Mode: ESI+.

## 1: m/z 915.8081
898.8105 (100, C57H106N2O5+•), 616.5706 (31), 897.7709 (31, C57H103NO6+•), 618.5820 (23, C40H76NO3+), 615.6660 (17), 602.5953 (16), 617.6011 (16), 601.4935 (16, C37H65N2O4+), 590.6263 (14), 606.6644 (14)
Annotation: Best ion formula, uncertain: C57H107N2O6+. Another ion of the same compound would help confirm this. Estimated probability 0.60. Observed at 28.1 min.

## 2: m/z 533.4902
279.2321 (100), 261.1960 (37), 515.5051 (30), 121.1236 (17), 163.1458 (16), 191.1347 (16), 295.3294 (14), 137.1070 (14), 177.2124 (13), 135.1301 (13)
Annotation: Best ion formula, uncertain: C35H65O3+. This scan alone may not settle the call. Some main peaks are unassigned, so the spectrum may be mixed. Observed at 28.5 min.

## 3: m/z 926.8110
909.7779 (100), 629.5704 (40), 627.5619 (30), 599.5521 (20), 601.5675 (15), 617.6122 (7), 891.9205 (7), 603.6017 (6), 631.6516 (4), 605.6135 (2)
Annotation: Best ion formula, uncertain: C59H108NO6+. This scan alone may not settle the call. Observed at 28.0 min.

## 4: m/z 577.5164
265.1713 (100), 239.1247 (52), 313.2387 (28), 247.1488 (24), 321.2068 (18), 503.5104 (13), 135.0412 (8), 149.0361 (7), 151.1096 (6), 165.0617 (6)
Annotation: Composition C37H69O4+; not identified further. This scan alone may not settle the call. Observed at 28.4 min.

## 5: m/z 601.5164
601.5169 (100, C39H69O4+ (precursor)), 95.0850 (70, C7H11+), 109.1008 (50, C8H13+), 121.1008 (40, C9H13+), 135.1165 (35, C10H15+), 123.1165 (29, C9H15+), 263.2364 (26, C18H31O+), 97.1006 (23, C7H13+), 149.1321 (21, C11H17+), 265.2518 (18, C18H33O+)
Annotation: Best ion formula, uncertain: C39H69O4+. Estimated probability 0.85. Observed at 28.0 min.

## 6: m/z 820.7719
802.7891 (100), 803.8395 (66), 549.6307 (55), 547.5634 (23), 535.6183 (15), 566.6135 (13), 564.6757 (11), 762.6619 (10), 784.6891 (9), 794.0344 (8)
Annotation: Best ion formula, uncertain: C52H102NO5+. Observed at 28.4 min.

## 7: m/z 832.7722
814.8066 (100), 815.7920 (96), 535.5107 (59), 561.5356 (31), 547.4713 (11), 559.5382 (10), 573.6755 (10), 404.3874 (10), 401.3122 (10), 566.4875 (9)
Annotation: Best ion formula, uncertain: C53H102NO5+. This scan alone may not settle the call. Observed at 28.3 min.

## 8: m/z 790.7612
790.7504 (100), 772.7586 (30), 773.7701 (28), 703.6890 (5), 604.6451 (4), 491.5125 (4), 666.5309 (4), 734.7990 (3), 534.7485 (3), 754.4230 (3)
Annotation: Best ion formula, uncertain: C51H100NO4+. Observed at 28.5 min.

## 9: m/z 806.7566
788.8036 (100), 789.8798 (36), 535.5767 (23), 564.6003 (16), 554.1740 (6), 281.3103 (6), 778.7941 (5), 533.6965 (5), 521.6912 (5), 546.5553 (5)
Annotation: Best ion formula, uncertain: C51H100NO5+. Observed at 28.2 min.

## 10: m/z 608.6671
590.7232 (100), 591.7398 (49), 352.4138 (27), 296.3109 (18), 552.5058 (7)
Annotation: Best ion formula, uncertain: C41H86NO+. This scan alone may not settle the call. Observed at 28.0 min.

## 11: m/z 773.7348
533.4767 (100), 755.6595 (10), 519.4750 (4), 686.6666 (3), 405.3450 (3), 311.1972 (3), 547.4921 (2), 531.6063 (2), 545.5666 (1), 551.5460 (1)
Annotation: Best ion formula, uncertain: C51H97O4+. Another ion of the same compound would help confirm this. Some main peaks are unassigned, so the spectrum may be mixed. Observed at 28.5 min.

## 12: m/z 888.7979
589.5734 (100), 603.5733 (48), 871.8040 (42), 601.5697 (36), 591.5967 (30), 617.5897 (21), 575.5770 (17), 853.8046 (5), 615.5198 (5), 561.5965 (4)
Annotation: Best ion formula, uncertain: C56H106NO6+. This scan alone may not settle the call. Observed at 28.1 min.

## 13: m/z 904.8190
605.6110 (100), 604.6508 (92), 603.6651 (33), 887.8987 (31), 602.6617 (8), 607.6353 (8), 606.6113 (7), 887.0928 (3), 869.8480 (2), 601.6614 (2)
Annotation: Best ion formula, uncertain: C57H108NO6+. What was isolated is the M+2 isotope of that ion. Estimated probability 0.80. Observed at 28.5 min.

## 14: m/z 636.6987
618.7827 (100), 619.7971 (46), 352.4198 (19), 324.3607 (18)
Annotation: Reads as inorganic or metal-containing ion. This scan alone may not settle the call. Estimated probability 0.78. Observed at 28.1 min.

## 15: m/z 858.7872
841.7871 (100, C55H103NO4+•), 561.5220 (57, C37H69O3+), 840.8325 (21), 599.5043 (9), 592.5186 (5), 601.5677 (5), 559.6480 (4), 442.3602 (4), 563.7159 (4), 441.3467 (3)
Annotation: Best ion formula, uncertain: C55H104NO5+. Estimated probability 0.80. Observed at 28.3 min.

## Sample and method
Source given for the study: soil microbial community
Instrument: LTQ Orbitrap Velos Pro
Preparation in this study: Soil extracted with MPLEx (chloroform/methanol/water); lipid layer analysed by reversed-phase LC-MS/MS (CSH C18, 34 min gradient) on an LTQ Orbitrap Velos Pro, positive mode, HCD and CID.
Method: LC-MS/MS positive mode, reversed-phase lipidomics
Time: 10 min after wet-up
Treatment: rewetting with water to 19% gravimetric water
Material: arid grassland soil
Study: Influence of drought and wet-up on the soil lipidome (PNNL Soils SFA)
Tags: soil lipidomics, drought, wet-up
